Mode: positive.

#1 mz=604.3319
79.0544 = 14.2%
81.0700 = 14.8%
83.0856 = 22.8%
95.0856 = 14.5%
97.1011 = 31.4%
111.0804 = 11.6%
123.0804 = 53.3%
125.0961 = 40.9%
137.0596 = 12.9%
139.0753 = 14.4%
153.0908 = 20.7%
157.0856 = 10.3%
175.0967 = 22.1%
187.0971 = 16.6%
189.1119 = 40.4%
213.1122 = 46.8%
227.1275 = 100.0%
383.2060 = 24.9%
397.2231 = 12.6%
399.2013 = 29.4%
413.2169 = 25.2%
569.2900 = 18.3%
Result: Formula candidates: C29H50NO12+, score 0.77. The first would be C29H46O12 as [M+NH4]+. Assuming C29H50NO12+: assigned ions: 413.2169 C21H33O8+, 399.2013 C20H31O8+, 397.2231 C21H33O7+, 383.2060 C20H31O7+, 227.1275 C12H19O4+, 213.1122 C11H17O4+, 189.1119 C9H17O4+, 187.0971 C9H15O4+, 175.0967 C8H15O4+, 157.0856 C8H13O3+, 153.0908 C9H13O2+, 139.0753 C8H11O2+, 137.0596 C8H9O2+, 125.0961 C8H13O+, 123.0804 C8H11O+, 111.0804 C7H11O+, 97.1011 C7H13+, 95.0856 C7H11+, 83.0856 C6H11+, 81.0700 C6H9+, 79.0544 C6H7+. It comes off at 318 s.

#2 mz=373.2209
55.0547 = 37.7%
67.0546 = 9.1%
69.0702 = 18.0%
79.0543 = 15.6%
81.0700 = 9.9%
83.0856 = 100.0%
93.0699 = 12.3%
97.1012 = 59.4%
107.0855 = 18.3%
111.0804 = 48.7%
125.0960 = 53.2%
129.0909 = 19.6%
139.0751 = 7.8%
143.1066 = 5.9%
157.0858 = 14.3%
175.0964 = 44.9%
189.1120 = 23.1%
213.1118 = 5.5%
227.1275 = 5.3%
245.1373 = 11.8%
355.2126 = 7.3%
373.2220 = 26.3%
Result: Best ion formula, uncertain: C19H33O7+. Estimated probability 0.88. It comes off at 318 s.
Peak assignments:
- 55.0547 C4H7+
- 67.0546 C5H7+
- 69.0702 C5H9+
- 79.0543 C6H7+
- 81.0700 C6H9+
- 83.0856 C6H11+
- 93.0699 C7H9+
- 97.1012 C7H13+
- 107.0855 C8H11+
- 111.0804 C7H11O+
- 125.0960 C8H13O+
- 129.0909 C7H13O2+
- 139.0751 C8H11O2+
- 143.1066 C8H15O2+
- 157.0858 C8H13O3+
- 175.0964 C8H15O4+
- 189.1120 C9H17O4+
- 213.1118 C11H17O4+
- 227.1275 C12H19O4+
- 245.1373 C12H21O5+
- 373.2220 C19H33O7+ precursor

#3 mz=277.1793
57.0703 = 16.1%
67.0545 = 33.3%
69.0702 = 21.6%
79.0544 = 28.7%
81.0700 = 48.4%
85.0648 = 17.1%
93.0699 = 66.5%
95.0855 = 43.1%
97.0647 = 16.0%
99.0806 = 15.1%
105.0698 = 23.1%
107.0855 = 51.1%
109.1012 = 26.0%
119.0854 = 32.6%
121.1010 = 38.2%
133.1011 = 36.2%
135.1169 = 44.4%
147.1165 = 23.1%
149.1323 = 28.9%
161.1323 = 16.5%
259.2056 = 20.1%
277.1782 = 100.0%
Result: Best ion formula, uncertain: C17H25O3+. A better scan would help confirm this. Estimated probability 0.89. It comes off at 312 s.
Peak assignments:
- 57.0703 C4H9+
- 67.0545 C5H7+
- 69.0702 C5H9+
- 79.0544 C6H7+
- 81.0700 C6H9+
- 85.0648 C5H9O+
- 93.0699 C7H9+
- 95.0855 C7H11+
- 97.0647 C6H9O+
- 99.0806 C6H11O+
- 105.0698 C8H9+
- 107.0855 C8H11+
- 109.1012 C8H13+
- 119.0854 C9H11+
- 121.1010 C9H13+
- 133.1011 C10H13+
- 135.1169 C10H15+
- 147.1165 C11H15+
- 149.1323 C11H17+
- 161.1323 C12H17+
- 277.1782 C17H25O3+ precursor

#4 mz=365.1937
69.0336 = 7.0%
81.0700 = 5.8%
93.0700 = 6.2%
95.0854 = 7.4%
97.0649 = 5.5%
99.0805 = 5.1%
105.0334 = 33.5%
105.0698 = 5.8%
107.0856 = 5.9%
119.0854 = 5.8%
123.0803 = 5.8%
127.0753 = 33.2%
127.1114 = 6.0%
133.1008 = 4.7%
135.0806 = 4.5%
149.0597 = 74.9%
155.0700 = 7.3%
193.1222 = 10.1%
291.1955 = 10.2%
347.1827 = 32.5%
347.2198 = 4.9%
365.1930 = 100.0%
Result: Best ion formula, uncertain: C18H30NaO6+. Estimated probability 0.66. It comes off at 307 s.
Peak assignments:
- 69.0336 C4H5O+
- 81.0700 C6H9+
- 93.0700 C7H9+
- 95.0854 C7H11+
- 97.0649 C6H9O+
- 99.0805 C6H11O+
- 105.0334 C7H5O+
- 105.0698 C8H9+
- 107.0856 C8H11+
- 119.0854 C9H11+
- 123.0803 C8H11O+
- 127.0753 C7H11O2+
- 127.1114 C8H15O+
- 133.1008 C10H13+
- 135.0806 C9H11O+
- 149.0597 C9H9O2+
- 155.0700 C8H11O3+
- 193.1222 C12H17O2+
- 291.1955 C18H27O3+ loss of H3NaO3
- 347.1827 C18H28NaO5+ loss of H2O
- 365.1930 C18H30NaO6+ precursor

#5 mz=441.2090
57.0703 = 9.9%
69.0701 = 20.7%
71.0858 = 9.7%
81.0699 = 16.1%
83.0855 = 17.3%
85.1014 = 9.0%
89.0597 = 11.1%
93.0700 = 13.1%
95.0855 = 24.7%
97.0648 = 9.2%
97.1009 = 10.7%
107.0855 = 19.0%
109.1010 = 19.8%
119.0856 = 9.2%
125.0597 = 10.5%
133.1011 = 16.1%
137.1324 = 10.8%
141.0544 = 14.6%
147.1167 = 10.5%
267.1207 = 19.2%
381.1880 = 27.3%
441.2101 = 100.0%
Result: Ion C20H34NaO9+, likely [M+Na]+ of C20H34O9; structure open. A better scan would help confirm this. Estimated probability 0.72. It comes off at 365 s.
Peak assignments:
- 57.0703 C4H9+
- 69.0701 C5H9+
- 71.0858 C5H11+
- 81.0699 C6H9+
- 83.0855 C6H11+
- 85.1014 C6H13+
- 89.0597 C4H9O2+
- 93.0700 C7H9+
- 95.0855 C7H11+
- 97.0648 C6H9O+
- 97.1009 C7H13+
- 107.0855 C8H11+
- 109.1010 C8H13+
- 119.0856 C9H11+
- 125.0597 C7H9O2+
- 133.1011 C10H13+
- 137.1324 C10H17+
- 141.0544 C7H9O3+
- 147.1167 C11H15+
- 267.1207 C12H20NaO5+
- 381.1880 C18H30NaO7+ loss of C2H4O2
- 441.2101 C20H34NaO9+ precursor

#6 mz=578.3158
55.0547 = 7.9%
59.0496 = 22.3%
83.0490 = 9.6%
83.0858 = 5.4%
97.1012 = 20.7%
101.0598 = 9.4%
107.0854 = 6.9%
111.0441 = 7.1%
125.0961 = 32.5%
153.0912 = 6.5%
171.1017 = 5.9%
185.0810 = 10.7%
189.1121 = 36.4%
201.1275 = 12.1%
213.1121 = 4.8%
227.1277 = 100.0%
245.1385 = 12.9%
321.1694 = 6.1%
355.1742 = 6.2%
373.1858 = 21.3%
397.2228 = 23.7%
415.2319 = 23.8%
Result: Best ion formula, uncertain: C27H48NO12+. It comes off at 305 s.
Peak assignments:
- 55.0547 C4H7+
- 59.0496 C3H7O+
- 83.0490 C5H7O+
- 83.0858 C6H11+
- 97.1012 C7H13+
- 101.0598 C5H9O2+
- 107.0854 C8H11+
- 111.0441 C6H7O2+
- 125.0961 C8H13O+
- 153.0912 C9H13O2+
- 171.1017 C9H15O3+
- 185.0810 C9H13O4+
- 189.1121 C9H17O4+
- 201.1275 C14H17O+
- 213.1121 C11H17O4+
- 227.1277 C12H19O4+
- 245.1385 C12H21O5+
- 355.1742 C18H27O7+
- 373.1858 C18H29O8+
- 397.2228 C21H33O7+
- 415.2319 C21H35O8+

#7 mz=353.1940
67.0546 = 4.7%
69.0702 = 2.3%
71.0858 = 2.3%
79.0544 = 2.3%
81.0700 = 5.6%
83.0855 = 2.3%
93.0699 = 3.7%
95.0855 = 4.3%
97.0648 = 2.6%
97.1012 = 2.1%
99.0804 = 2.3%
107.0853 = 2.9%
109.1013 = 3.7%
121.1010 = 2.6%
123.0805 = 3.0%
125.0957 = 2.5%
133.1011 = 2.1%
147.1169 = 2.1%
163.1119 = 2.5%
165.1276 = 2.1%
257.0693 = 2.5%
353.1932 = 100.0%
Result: Best ion formula, uncertain: C17H30NaO6+. Another ion of the same compound would help confirm this. Estimated probability 0.69. It comes off at 303 s.
Peak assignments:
- 67.0546 C5H7+
- 69.0702 C5H9+
- 71.0858 C5H11+
- 79.0544 C6H7+
- 81.0700 C6H9+
- 83.0855 C6H11+
- 93.0699 C7H9+
- 95.0855 C7H11+
- 97.0648 C6H9O+
- 97.1012 C7H13+
- 99.0804 C6H11O+
- 107.0853 C8H11+
- 109.1013 C8H13+
- 121.1010 C9H13+
- 123.0805 C8H11O+
- 125.0957 C8H13O+
- 133.1011 C10H13+
- 147.1169 C11H15+
- 163.1119 C11H15O+
- 165.1276 C11H17O+
- 353.1932 C17H30NaO6+ precursor

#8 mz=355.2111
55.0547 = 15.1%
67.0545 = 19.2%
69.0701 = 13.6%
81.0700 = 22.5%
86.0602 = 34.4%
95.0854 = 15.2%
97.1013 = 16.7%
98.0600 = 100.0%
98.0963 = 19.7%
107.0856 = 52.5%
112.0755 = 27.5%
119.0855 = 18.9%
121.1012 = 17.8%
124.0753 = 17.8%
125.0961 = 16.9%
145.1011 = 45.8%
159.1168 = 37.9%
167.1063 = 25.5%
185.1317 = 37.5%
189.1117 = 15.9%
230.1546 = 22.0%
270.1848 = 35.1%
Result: Best ion formula, uncertain: C19H31O6+. Estimated probability 0.69. It comes off at 300 s.
Peak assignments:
- 55.0547 C4H7+
- 67.0545 C5H7+
- 69.0701 C5H9+
- 81.0700 C6H9+
- 95.0854 C7H11+
- 97.1013 C7H13+
- 107.0856 C8H11+
- 119.0855 C9H11+
- 121.1012 C9H13+
- 125.0961 C8H13O+
- 145.1011 C11H13+
- 159.1168 C12H15+
- 167.1063 C10H15O2+
- 185.1317 C14H17+
- 189.1117 C9H17O4+

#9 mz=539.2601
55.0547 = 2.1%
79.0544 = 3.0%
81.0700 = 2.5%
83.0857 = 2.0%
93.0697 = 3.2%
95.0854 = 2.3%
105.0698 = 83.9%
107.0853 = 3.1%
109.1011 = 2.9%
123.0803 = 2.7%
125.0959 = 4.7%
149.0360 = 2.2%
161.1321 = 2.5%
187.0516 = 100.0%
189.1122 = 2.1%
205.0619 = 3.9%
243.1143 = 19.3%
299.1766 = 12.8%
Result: Formula candidates: C29H40NaO8+, score 0.19. Low-mass fragments fit 105.0698 C8H9+. It comes off at 342 s.

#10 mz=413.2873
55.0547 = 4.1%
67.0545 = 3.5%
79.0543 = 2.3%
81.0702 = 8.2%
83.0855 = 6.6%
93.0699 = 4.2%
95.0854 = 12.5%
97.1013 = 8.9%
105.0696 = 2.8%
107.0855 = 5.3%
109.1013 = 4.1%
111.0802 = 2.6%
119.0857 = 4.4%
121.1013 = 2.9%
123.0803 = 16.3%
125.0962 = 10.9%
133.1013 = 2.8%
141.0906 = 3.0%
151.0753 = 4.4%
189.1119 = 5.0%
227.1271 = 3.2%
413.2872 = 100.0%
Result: Formula candidates: C21H42NaO6+, score 0.12. Low-mass fragments fit 151.0753 C9H11O2+, 141.0906 C8H13O2+, 133.1013 C10H13+, 125.0962 C8H13O+, 123.0803 C8H11O+, 121.1013 C9H13+, 119.0857 C9H11+, 111.0802 C7H11O+, 109.1013 C8H13+, 107.0855 C8H11+, 105.0696 C8H9+, 97.1013 C7H13+, 95.0854 C7H11+, 93.0699 C7H9+, 83.0855 C6H11+, 81.0702 C6H9+, 79.0543 C6H7+, 67.0545 C5H7+. It comes off at 332 s.

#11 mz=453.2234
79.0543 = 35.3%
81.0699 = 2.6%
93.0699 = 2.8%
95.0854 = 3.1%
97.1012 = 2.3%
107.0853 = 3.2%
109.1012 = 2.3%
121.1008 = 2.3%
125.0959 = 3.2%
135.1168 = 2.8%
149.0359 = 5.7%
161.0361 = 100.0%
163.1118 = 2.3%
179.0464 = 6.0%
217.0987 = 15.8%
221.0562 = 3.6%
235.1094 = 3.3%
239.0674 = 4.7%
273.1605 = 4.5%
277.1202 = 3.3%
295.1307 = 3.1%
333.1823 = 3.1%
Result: Formula candidates: C25H34NaO6+, score 0.10. Low-mass fragments fit 79.0543 C6H7+. It comes off at 330 s.

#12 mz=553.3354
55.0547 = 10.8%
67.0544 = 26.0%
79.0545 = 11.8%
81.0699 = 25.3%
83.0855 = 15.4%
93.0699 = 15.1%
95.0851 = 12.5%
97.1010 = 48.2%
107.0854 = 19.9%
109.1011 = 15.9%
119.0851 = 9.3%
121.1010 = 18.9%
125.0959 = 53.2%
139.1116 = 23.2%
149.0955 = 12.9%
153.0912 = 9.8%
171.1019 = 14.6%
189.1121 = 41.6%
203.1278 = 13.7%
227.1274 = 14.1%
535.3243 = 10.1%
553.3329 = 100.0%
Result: Ion C28H50NaO9+, likely [M+Na]+ of C28H50O9; structure open. A better scan would help confirm this. Estimated probability 0.82. It comes off at 344 s.
Peak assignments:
- 55.0547 C4H7+
- 67.0544 C5H7+
- 79.0545 C6H7+
- 81.0699 C6H9+
- 83.0855 C6H11+
- 93.0699 C7H9+
- 95.0851 C7H11+
- 97.1010 C7H13+
- 107.0854 C8H11+
- 109.1011 C8H13+
- 119.0851 C9H11+
- 121.1010 C9H13+
- 125.0959 C8H13O+
- 139.1116 C9H15O+
- 149.0955 C10H13O+
- 153.0912 C9H13O2+
- 171.1019 C9H15O3+
- 189.1121 C9H17O4+
- 203.1278 C10H19O4+
- 227.1274 C12H19O4+
- 535.3243 C28H48NaO8+ loss of H2O
- 553.3329 C28H50NaO9+ precursor

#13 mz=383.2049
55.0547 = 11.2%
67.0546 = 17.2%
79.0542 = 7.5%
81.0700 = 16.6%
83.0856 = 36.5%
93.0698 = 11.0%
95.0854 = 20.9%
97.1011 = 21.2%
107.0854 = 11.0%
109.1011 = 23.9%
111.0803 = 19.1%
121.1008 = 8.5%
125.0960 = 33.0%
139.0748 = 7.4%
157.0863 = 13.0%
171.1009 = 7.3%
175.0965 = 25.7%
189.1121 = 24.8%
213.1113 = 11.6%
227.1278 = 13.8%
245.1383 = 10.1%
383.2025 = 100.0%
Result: Formula candidates: C14H32N4O6P+, score 0.08. Low-mass fragments fit 157.0863 C8H13O3+, 125.0960 C8H13O+, 121.1008 C9H13+, 111.0803 C7H11O+, 109.1011 C8H13+, 107.0854 C8H11+, 97.1011 C7H13+, 95.0854 C7H11+, 93.0698 C7H9+, 83.0856 C6H11+, 81.0700 C6H9+, 79.0542 C6H7+, 67.0546 C5H7+, 55.0547 C4H7+. It comes off at 314 s.

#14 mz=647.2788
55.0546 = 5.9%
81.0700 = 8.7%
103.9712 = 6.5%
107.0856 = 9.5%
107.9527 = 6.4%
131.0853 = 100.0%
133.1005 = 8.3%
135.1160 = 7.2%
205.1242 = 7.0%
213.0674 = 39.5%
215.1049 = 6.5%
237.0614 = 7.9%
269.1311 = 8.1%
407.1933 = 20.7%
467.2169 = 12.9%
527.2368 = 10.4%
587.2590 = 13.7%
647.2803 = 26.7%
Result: Losses from the precursor: C2H4O2 to 587.2590, C6H12O6 to 467.2169. Low-mass fragments fit 131.0853 C10H11+, 107.0856 C8H11+, 81.0700 C6H9+, 55.0546 C4H7+. It comes off at 353 s.

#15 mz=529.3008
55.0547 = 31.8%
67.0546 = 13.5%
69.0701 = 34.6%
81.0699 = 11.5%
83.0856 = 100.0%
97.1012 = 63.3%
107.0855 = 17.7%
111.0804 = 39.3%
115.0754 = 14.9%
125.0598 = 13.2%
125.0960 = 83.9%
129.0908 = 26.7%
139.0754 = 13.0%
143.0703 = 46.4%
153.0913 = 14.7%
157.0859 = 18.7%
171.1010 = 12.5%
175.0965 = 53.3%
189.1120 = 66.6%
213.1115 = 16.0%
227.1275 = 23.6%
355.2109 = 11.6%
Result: Best ion formula, uncertain: C27H45O10+. Another ion of the same compound would help confirm this. Estimated probability 0.83. It comes off at 306 s.
Peak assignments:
- 55.0547 C4H7+
- 67.0546 C5H7+
- 69.0701 C5H9+
- 81.0699 C6H9+
- 83.0856 C6H11+
- 97.1012 C7H13+
- 107.0855 C8H11+
- 111.0804 C7H11O+
- 115.0754 C6H11O2+
- 125.0598 C7H9O2+
- 125.0960 C8H13O+
- 129.0908 C7H13O2+
- 139.0754 C8H11O2+
- 143.0703 C7H11O3+
- 153.0913 C9H13O2+
- 157.0859 C8H13O3+
- 171.1010 C9H15O3+
- 175.0965 C8H15O4+
- 189.1120 C9H17O4+
- 213.1115 C11H17O4+
- 227.1275 C12H19O4+
- 355.2109 C19H31O6+

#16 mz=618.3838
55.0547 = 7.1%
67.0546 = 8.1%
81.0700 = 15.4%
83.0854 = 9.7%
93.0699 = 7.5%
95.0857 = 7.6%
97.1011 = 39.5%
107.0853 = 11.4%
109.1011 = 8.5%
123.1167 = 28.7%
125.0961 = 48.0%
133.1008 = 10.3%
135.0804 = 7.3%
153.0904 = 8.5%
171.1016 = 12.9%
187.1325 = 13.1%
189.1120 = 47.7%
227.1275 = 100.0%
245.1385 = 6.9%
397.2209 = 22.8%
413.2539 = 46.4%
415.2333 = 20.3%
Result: Best ion formula, uncertain: C31H56NO11+. It comes off at 363 s.
Peak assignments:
- 55.0547 C4H7+
- 67.0546 C5H7+
- 81.0700 C6H9+
- 83.0854 C6H11+
- 93.0699 C7H9+
- 95.0857 C7H11+
- 97.1011 C7H13+
- 107.0853 C8H11+
- 109.1011 C8H13+
- 123.1167 C9H15+
- 125.0961 C8H13O+
- 133.1008 C10H13+
- 135.0804 C9H11O+
- 153.0904 C9H13O2+
- 171.1016 C9H15O3+
- 187.1325 C10H19O3+
- 189.1120 C9H17O4+
- 227.1275 C12H19O4+
- 245.1385 C12H21O5+
- 397.2209 C21H33O7+
- 413.2539 C22H37O7+
- 415.2333 C21H35O8+

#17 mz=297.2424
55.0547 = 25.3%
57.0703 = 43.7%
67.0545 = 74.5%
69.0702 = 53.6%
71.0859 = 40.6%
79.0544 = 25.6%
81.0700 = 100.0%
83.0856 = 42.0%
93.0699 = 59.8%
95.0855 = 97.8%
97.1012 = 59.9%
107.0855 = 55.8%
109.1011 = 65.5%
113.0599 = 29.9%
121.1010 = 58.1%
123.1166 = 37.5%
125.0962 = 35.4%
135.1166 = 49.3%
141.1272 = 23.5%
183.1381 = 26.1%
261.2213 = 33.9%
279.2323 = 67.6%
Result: A weak lead: FA 18:1;O2, C18H34O4, [M+H-H2O]+. Estimated probability 0.53. It comes off at 380 s.
Peak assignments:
- 55.0547 C4H7+
- 57.0703 C4H9+
- 67.0545 C5H7+
- 69.0702 C5H9+
- 71.0859 C5H11+
- 79.0544 C6H7+
- 81.0700 C6H9+
- 83.0856 C6H11+
- 93.0699 C7H9+
- 95.0855 C7H11+
- 97.1012 C7H13+
- 107.0855 C8H11+
- 109.1011 C8H13+
- 113.0599 C6H9O2+
- 121.1010 C9H13+
- 123.1166 C9H15+
- 125.0962 C8H13O+
- 135.1166 C10H15+
- 141.1272 C9H17O+
- 183.1381 C11H19O2+
- 261.2213 C18H29O+ loss of 2 H2O
- 279.2323 C18H31O2+ loss of H2O

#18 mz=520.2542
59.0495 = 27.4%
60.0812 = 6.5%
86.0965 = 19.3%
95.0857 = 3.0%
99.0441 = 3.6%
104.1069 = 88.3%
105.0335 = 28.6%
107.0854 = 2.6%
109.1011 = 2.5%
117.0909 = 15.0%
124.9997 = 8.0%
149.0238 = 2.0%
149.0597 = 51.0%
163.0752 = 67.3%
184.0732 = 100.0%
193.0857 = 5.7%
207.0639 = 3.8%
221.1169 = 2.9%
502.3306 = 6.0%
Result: Formula candidates: C27H38NO9+, score 0.72. Assuming C27H38NO9+: assigned ions: 193.0857 C11H13O3+, 163.0752 C10H11O2+, 149.0597 C9H9O2+, 117.0909 C6H13O2+, 105.0335 C7H5O+, 59.0495 C3H7O+. It comes off at 364 s.

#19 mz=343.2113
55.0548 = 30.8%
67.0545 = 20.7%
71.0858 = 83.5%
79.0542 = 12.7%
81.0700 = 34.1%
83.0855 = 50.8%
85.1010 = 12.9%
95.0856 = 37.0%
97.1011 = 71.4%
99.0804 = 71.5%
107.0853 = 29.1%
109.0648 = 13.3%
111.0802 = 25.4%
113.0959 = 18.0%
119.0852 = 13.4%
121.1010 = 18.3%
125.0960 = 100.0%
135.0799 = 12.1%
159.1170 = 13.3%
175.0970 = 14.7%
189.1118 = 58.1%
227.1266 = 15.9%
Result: Best ion formula, uncertain: C18H31O6+. Another ion of the same compound would help confirm this. Estimated probability 0.85. It comes off at 316 s.
Peak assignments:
- 55.0548 C4H7+
- 67.0545 C5H7+
- 71.0858 C5H11+
- 79.0542 C6H7+
- 81.0700 C6H9+
- 83.0855 C6H11+
- 85.1010 C6H13+
- 95.0856 C7H11+
- 97.1011 C7H13+
- 99.0804 C6H11O+
- 107.0853 C8H11+
- 109.0648 C7H9O+
- 111.0802 C7H11O+
- 113.0959 C7H13O+
- 119.0852 C9H11+
- 121.1010 C9H13+
- 125.0960 C8H13O+
- 135.0799 C9H11O+
- 159.1170 C12H15+
- 175.0970 C8H15O4+
- 189.1118 C9H17O4+
- 227.1266 C12H19O4+

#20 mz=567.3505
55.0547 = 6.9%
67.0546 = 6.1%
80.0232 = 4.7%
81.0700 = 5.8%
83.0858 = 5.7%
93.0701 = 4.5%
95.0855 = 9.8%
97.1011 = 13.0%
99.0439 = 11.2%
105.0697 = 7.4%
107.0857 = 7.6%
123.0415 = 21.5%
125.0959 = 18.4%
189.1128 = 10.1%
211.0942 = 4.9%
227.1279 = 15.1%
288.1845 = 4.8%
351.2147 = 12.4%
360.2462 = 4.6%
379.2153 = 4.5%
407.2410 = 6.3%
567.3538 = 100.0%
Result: Low-mass fragments fit 125.0959 C8H13O+, 107.0857 C8H11+, 105.0697 C8H9+, 99.0439 C5H7O2+, 97.1011 C7H13+, 95.0855 C7H11+, 93.0701 C7H9+, 83.0858 C6H11+, 81.0700 C6H9+, 67.0546 C5H7+, 55.0547 C4H7+. It comes off at 322 s.

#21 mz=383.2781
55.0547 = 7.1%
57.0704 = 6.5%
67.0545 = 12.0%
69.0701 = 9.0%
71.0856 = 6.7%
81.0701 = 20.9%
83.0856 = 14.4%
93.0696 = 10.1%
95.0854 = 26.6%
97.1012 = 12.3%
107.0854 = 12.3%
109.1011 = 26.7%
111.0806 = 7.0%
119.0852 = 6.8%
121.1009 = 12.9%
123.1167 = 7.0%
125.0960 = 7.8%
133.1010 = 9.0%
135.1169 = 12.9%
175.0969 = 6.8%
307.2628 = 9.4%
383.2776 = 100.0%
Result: Ion C22H39O5+, likely [M+H]+ of C22H38O5; structure open. A better scan would help confirm this. Estimated probability 0.73. It comes off at 383 s.
Peak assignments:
- 55.0547 C4H7+
- 57.0704 C4H9+
- 67.0545 C5H7+
- 69.0701 C5H9+
- 71.0856 C5H11+
- 81.0701 C6H9+
- 83.0856 C6H11+
- 93.0696 C7H9+
- 95.0854 C7H11+
- 97.1012 C7H13+
- 107.0854 C8H11+
- 109.1011 C8H13+
- 111.0806 C7H11O+
- 119.0852 C9H11+
- 121.1009 C9H13+
- 123.1167 C9H15+
- 125.0960 C8H13O+
- 133.1010 C10H13+
- 135.1169 C10H15+
- 175.0969 C8H15O4+
- 307.2628 C20H35O2+ loss of C2H4O3
- 383.2776 C22H39O5+ precursor

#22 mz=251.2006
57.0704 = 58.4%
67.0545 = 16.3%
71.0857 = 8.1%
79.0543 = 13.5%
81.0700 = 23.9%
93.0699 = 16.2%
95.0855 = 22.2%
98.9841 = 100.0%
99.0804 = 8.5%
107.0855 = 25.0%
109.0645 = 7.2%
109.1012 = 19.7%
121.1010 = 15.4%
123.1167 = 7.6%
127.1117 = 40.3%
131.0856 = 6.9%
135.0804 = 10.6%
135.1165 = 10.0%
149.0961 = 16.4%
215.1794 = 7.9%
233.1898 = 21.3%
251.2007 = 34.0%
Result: Ion formula C16H27O2+; adduct and structure open. Estimated probability 1.00. It comes off at 317 s.
Peak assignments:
- 57.0704 C4H9+
- 67.0545 C5H7+
- 71.0857 C5H11+
- 79.0543 C6H7+
- 81.0700 C6H9+
- 93.0699 C7H9+
- 95.0855 C7H11+
- 99.0804 C6H11O+
- 107.0855 C8H11+
- 109.0645 C7H9O+
- 109.1012 C8H13+
- 121.1010 C9H13+
- 123.1167 C9H15+
- 127.1117 C8H15O+
- 131.0856 C10H11+
- 135.0804 C9H11O+
- 135.1165 C10H15+
- 149.0961 C10H13O+
- 215.1794 C16H23+ loss of 2 H2O
- 233.1898 C16H25O+ loss of H2O
- 251.2007 C16H27O2+ precursor

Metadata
Source given for the study: environmental samples
Acquired on: Q Exactive
Run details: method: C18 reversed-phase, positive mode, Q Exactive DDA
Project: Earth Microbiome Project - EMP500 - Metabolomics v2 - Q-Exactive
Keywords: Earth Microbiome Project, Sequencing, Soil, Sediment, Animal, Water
